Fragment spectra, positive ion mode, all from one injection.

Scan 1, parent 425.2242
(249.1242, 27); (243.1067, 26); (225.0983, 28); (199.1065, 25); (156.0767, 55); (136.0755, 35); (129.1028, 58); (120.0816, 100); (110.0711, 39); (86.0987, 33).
Low-mass fragments fit 129.1028 C6H13N2O+, 120.0816 C8H10N+, 110.0711 C5H8N3+. Possible markers: 120.0816 (phenylalanine immonium), 110.0711 (histidine immonium). tR 3.1 min.

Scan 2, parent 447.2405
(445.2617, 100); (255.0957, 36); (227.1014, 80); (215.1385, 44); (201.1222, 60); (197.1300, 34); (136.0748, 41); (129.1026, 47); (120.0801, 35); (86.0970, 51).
Low-mass fragments fit 129.1026 C6H13N2O+, 120.0801 C8H10N+, 86.0970 C5H12N+. Possible markers: 120.0801 (phenylalanine immonium), 86.0970 (leucine or isoleucine immonium). tR 3.1 min.

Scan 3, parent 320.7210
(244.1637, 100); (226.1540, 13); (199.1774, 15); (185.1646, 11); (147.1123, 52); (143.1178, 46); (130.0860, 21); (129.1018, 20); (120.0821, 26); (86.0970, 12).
Low-mass fragments fit 86.0970 C5H12N+. tR 3.1 min.

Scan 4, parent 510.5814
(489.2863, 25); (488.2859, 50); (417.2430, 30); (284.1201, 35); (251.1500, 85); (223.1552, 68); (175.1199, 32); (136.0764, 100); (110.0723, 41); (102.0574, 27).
Low-mass fragments fit 136.0764 C8H10NO+. Possible markers: 136.0764 (tyrosine immonium). tR 3.1 min.

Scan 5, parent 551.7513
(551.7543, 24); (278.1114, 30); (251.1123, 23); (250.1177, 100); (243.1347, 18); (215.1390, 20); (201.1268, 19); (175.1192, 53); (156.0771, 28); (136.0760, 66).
Low-mass fragments fit 136.0760 C8H10NO+. Possible markers: 136.0760 (tyrosine immonium). tR 3.1 min.

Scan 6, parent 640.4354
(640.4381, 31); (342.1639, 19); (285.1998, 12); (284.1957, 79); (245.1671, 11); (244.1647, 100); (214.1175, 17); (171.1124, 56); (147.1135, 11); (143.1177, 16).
Likely formula C31H57N7O7 ([M+H]+, ion C31H58N7O7+). Confidence 0.87. tR 3.2 min.
Fragment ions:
- 143.1177 = C7H15N2O+
- 147.1135 = C6H15N2O2+
- 171.1124 = C8H15N2O2+
- 244.1647 = C11H22N3O3+
- 640.4381 = C31H58N7O7+ (precursor)

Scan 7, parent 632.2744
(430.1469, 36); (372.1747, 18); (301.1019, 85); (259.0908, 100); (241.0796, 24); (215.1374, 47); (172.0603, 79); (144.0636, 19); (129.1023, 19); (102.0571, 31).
Best ion formula, uncertain: C26H42N5O13+. Confidence 0.66. tR 3.2 min.
Possible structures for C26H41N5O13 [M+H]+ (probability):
- CC(=O)NC(CCC(=O)O)C(=O)NC(CCC(=O)O)C(=O)NC(CCC(=O)O)C(=O)NC(CC(C)C)C(=O)NC(C)C(=O)O (in silico), p=0.08
- CCC(C)C(NC(=O)C(CCC(=O)O)NC(=O)C(CCC(=O)O)NC(=O)C(CCC(=O)O)NC(C)=O)C(=O)NC(C)C(=O)O (in silico), p=0.03
- not listed, p=0.89
Fragment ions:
- 129.1023 = C6H13N2O+
- 172.0603 = C7H10NO4+
- 430.1469 = C17H24N3O10+

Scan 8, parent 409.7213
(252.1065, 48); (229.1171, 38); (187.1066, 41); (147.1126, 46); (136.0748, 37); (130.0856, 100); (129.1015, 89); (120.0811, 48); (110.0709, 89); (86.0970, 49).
Low-mass fragments fit 147.1126 C6H15N2O2+, 120.0811 C8H10N+, 110.0709 C5H8N3+, 86.0970 C5H12N+. Possible markers: 120.0811 (phenylalanine immonium), 110.0709 (histidine immonium), 86.0970 (leucine or isoleucine immonium). tR 3.2 min.

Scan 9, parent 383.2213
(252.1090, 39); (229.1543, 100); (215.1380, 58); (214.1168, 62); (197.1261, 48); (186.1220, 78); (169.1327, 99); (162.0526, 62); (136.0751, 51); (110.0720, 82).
Not annotated. tR 3.2 min.

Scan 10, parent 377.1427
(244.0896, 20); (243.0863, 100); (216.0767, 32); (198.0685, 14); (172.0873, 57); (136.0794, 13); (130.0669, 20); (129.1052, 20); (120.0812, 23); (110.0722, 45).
[M+H]+ of C17H20N4O6; best candidate, uncertain: Riboflavin, Cc1cc2nc3c(=O)[nH]c(=O)nc-3n(CC(O)C(O)C(O)CO)c2cc1C. Likely class: Pteridines and derivatives. Confidence 0.58. tR 3.2 min.
Possible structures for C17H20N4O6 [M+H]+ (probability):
- Riboflavin, Cc1cc2nc3c(=O)[nH]c(=O)nc-3n(CC(O)C(O)C(O)CO)c2cc1C, p=0.58
- Cc1ccc2c(nc3c(=O)[nH]c(=O)nc-3n2CC(O)C(O)C(O)CO)c1C, p=0.08
- Cc1cc2nc3c(=O)n(O)c(=O)nc-3n(CC(O)C(O)CCO)c2cc1C (in silico), p=0.05
- not listed, p=0.29
Fragment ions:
- 120.0812 = C8H10N+
- 172.0873 = C10H10N3+
- 198.0685 = C13H10O2+•
- 216.0767 = C11H10N3O2+

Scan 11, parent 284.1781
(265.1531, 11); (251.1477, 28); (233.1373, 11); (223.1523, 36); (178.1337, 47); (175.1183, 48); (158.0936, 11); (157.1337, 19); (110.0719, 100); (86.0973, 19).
Low-mass fragments fit 86.0973 C5H12N+. Possible markers: 86.0973 (leucine or isoleucine immonium). tR 3.2 min.

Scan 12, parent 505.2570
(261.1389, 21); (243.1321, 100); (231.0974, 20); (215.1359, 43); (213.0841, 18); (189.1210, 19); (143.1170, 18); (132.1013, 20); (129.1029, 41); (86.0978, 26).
Low-mass fragments fit 129.1029 C6H13N2O+. tR 3.2 min.

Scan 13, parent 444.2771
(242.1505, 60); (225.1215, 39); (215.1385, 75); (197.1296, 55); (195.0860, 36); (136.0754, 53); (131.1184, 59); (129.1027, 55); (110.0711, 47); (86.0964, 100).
Low-mass fragments fit 131.1184 C6H15N2O+, 129.1027 C6H13N2O+, 86.0964 C5H12N+. Possible markers: 86.0964 (leucine or isoleucine immonium). tR 3.2 min.

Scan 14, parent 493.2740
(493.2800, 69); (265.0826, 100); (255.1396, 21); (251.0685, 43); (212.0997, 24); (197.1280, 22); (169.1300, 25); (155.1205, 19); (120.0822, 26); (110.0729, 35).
Unassigned. tR 3.2 min.

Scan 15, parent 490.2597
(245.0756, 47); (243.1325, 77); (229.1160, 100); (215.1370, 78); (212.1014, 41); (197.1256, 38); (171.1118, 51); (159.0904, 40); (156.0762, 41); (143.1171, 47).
Best ion formula, uncertain: C19H36N7O8+. This spectrum alone may not be enough to confirm it. Confidence 0.55. tR 3.2 min.
Fragment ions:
- 143.1171 = C7H15N2O+
- 156.0762 = C6H10N3O2+
- 197.1256 = C5H17N4O4+
- 229.1160 = C8H15N5O3+•

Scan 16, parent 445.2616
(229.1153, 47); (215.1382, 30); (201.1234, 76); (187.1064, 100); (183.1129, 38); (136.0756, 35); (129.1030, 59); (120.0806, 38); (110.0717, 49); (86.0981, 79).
Likely formula C20H36N4O7 ([M+H]+, ion C20H37N4O7+). Confidence 0.79. tR 3.3 min.
Fragment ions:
- 110.0717 = C5H8N3+
- 120.0806 = C8H10N+
- 129.1030 = C6H13N2O+
- 136.0756 = C8H10NO+
- 183.1129 = C9H15N2O2+
- 201.1234 = C9H17N2O3+
- 215.1382 = C10H19N2O3+
- 229.1153 = C5H17N4O6+

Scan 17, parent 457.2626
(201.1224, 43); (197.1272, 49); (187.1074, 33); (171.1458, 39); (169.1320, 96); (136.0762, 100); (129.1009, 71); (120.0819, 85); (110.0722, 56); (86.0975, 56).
Low-mass fragments fit 136.0762 C8H10NO+. Possible markers: 136.0762 (tyrosine immonium). tR 3.3 min.

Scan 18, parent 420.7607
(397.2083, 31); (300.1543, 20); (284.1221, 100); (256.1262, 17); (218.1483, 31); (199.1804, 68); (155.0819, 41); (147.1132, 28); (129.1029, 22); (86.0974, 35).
Low-mass fragments fit 129.1029 C6H13N2O+, 86.0974 C5H12N+. Possible markers: 86.0974 (leucine or isoleucine immonium). tR 3.3 min.

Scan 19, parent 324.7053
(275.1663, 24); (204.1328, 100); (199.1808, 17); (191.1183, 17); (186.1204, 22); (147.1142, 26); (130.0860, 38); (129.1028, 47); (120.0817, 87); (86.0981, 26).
Low-mass fragments fit 120.0817 C8H10N+. Possible markers: 120.0817 (phenylalanine immonium). tR 3.3 min.

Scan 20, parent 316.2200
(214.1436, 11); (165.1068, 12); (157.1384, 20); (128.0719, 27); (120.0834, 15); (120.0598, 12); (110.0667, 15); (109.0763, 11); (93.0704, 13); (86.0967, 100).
Low-mass fragments fit 109.0763 C6H9N2+, 93.0704 C7H9+, 86.0967 C5H12N+. Possible markers: 86.0967 (leucine or isoleucine immonium). tR 3.3 min.

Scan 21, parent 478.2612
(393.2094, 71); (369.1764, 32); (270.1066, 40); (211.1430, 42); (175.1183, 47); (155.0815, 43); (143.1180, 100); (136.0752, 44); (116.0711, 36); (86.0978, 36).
Low-mass fragments fit 116.0711 C5H10NO2+. tR 3.3 min.

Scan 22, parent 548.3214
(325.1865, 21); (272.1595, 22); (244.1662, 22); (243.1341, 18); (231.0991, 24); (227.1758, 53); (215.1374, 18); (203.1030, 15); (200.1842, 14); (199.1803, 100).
Best ion formula, uncertain: C27H50NO8S+. This spectrum alone may not be enough to confirm it. Much of the strong signal is not assigned to this ion. tR 3.3 min.

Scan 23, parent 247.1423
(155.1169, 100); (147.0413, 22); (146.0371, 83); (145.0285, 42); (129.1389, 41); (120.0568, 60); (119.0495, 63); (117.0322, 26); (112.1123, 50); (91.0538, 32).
Formula candidates: C14H19N2O2+, score 0.81. Under C14H19N2O2+: peaks explained: 155.1169 C8H15N2O+, 145.0285 C9H5O2+, 119.0495 C8H7O+, 112.1123 C7H14N+, 91.0538 C7H7+. tR 3.3 min.

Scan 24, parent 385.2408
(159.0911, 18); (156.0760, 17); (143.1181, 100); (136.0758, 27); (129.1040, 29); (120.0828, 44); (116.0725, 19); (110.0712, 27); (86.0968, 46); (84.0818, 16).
Low-mass fragments fit 159.0911 C10H11N2+, 156.0760 C6H10N3O2+, 143.1181 C7H15N2O+, 86.0968 C5H12N+, 84.0818 C5H10N+. Possible markers: 159.0911 (tryptophan immonium), 86.0968 (leucine or isoleucine immonium), 84.0818 (lysine or pipecolate immonium). tR 3.3 min.

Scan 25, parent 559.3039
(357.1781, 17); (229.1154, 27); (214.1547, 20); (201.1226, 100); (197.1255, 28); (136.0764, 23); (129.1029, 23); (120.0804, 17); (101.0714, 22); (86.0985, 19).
Best ion formula, uncertain: C24H43N6O9+. Confidence 0.65. tR 3.3 min.
Fragment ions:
- 101.0714 = C4H9N2O+
- 120.0804 = C8H10N+
- 129.1029 = C6H13N2O+
- 136.0764 = C8H10NO+
- 197.1255 = C5H17N4O4+
- 201.1226 = C9H17N2O3+
- 214.1547 = C10H20N3O2+
- 229.1154 = C5H17N4O6+

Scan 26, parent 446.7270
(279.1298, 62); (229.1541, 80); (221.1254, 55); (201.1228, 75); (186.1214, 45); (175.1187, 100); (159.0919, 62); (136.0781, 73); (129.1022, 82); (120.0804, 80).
Low-mass fragments fit 159.0919 C10H11N2+, 120.0804 C8H10N+. Possible markers: 159.0919 (tryptophan immonium), 120.0804 (phenylalanine immonium). tR 3.3 min.

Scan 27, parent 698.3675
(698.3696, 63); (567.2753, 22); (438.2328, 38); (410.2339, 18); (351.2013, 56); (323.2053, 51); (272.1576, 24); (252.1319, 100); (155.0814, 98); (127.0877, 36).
Likely formula C31H51N7O11 ([M+H]+, ion C31H52N7O11+). Confidence 0.73. tR 3.3 min.
Fragment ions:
- 155.0814 = C7H11N2O2+
- 272.1576 = C7H22N5O6+
- 567.2753 = C25H39N6O9+
- 698.3696 = C31H52N7O11+ (precursor)

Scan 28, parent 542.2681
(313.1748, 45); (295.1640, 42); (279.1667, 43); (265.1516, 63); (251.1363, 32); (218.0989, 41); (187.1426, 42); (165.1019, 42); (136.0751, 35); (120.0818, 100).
Likely formula C25H39N3O10 ([M+H]+, ion C25H40N3O10+). A better scan would help confirm this. Confidence 0.85. tR 3.4 min.
Possible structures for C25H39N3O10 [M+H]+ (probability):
- CC(C)CC(NC(=O)C(NCC(=O)C(O)C(O)C(O)CO)C(C)O)C(=O)NC(Cc1ccccc1)C(=O)O (in silico), p=0.15
- not listed, p=0.85
Fragment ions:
- 136.0751 = C8H10NO+
- 165.1019 = C9H13N2O+
- 295.1640 = C15H23N2O4+
- 313.1748 = C15H25N2O5+

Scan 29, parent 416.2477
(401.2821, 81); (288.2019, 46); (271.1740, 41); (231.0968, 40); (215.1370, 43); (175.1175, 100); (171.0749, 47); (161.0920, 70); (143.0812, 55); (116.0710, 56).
Low-mass fragments fit 161.0920 C6H13N2O3+, 143.0812 C6H11N2O2+, 116.0710 C5H10NO2+. tR 3.4 min.

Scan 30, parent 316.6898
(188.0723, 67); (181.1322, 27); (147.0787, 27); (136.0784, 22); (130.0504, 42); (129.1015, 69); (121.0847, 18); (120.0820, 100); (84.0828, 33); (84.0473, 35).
Unassigned. tR 3.4 min.

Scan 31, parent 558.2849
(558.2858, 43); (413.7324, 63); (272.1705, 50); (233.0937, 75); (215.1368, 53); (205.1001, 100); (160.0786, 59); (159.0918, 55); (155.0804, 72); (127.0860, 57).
Best ion formula, uncertain: C26H41N5NaO7+. This spectrum alone may not be enough to confirm it. Confidence 0.58. tR 3.4 min.
Fragment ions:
- 127.0860 = C6H11N2O+
- 155.0804 = C5H9N5O+•
- 159.0918 = C10H11N2+
- 205.1001 = C16H13+
- 215.1368 = C8H20N2NaO3+
- 233.0937 = C15H14NaO+
- 558.2858 = C26H41N5NaO7+ (precursor)

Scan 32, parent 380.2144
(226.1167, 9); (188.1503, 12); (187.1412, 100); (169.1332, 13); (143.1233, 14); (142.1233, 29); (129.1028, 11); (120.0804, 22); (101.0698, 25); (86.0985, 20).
Best ion formula, uncertain: C19H30N3O5+. A better scan would help confirm this. Much of the strong signal is not assigned to this ion. tR 3.5 min.

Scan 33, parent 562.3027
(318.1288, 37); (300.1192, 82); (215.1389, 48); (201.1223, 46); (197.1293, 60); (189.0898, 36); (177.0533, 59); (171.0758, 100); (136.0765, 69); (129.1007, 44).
Best ion formula, uncertain: C24H44N5O10+. A better scan would help confirm this. Confidence 0.70. tR 3.5 min.
Fragment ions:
- 136.0765 = C8H10NO+
- 171.0758 = C7H11N2O3+
- 177.0533 = C8H7N3O2+•
- 189.0898 = C10H11N3O+•
- 197.1293 = C10H17N2O2+
- 215.1389 = C10H19N2O3+
- 300.1192 = C12H18N3O6+
- 318.1288 = C12H20N3O7+

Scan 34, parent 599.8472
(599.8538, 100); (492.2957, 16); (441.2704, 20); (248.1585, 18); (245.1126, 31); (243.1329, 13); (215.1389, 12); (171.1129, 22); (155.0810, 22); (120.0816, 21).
Low-mass fragments fit 120.0816 C8H10N+. Possible markers: 120.0816 (phenylalanine immonium). tR 3.5 min.

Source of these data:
Species: Mus musculus
Mass spectrometer: maXis 4G
Preparation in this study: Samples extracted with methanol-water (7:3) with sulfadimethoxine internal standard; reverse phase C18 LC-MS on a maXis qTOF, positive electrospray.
Sample metadata: material: ileum; treatment: vehicle; extract: methanol-water (7:3)
Title: Bile acids gavage experiment
